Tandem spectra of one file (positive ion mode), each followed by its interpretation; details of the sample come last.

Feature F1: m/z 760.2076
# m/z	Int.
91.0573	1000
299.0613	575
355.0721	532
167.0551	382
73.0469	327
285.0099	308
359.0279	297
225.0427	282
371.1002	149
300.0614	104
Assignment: Likely siloxane background ion. It comes off at 620 s.

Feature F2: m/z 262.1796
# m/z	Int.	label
262.1796	1000	C16H24NO2+ (precursor)
58.0654	328	C3H8N+
57.0702	87	C4H9+
174.0889	68
168.8519	67
74.0673	63
129.9863	57
68.9294	56
69.8797	49
Assignment: Tentative composition C16H24NO2+. It comes off at 623 s.
Ranked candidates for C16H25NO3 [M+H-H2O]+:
  Axomadol, COc1cccc(C2(O)CC(O)CCC2CN(C)C)c1 (30%)
  something else (70%)

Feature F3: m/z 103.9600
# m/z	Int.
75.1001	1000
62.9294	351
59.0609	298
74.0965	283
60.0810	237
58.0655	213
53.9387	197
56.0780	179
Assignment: Not annotated. It comes off at 624 s.

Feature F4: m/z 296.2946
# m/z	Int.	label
296.2942	1000	C19H38NO+ (precursor)
83.0856	315	C6H11+
254.2838	304	C17H36N+ (C2H2O lost)
80.9479	303
69.0701	283	C5H9+
97.1012	265	C7H13+ (C12H25NO lost)
60.0448	220	C2H6NO+
57.0703	200	C4H9+
90.9767	186
111.1168	145	C8H15+ (C11H23NO lost)
Assignment: The ion is C19H38NO+. A better scan would help confirm this. It comes off at 710 s.

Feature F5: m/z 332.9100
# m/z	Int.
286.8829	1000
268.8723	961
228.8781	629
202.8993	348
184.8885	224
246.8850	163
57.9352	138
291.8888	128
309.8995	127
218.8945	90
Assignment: Likely inorganic or metal-containing ion. It comes off at 712 s.

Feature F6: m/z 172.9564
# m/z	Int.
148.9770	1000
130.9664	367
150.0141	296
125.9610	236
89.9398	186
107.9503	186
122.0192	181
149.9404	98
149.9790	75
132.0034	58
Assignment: Likely inorganic or metal-containing ion. It comes off at 718 s.

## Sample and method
Source given for the study: food fermentation metagenome
Instrument: Q Exactive
Preparation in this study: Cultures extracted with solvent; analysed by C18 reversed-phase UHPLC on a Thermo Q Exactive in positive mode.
Method: C18 RP-UHPLC positive, Q Exactive
Title: cheese cultures - Jan 2018
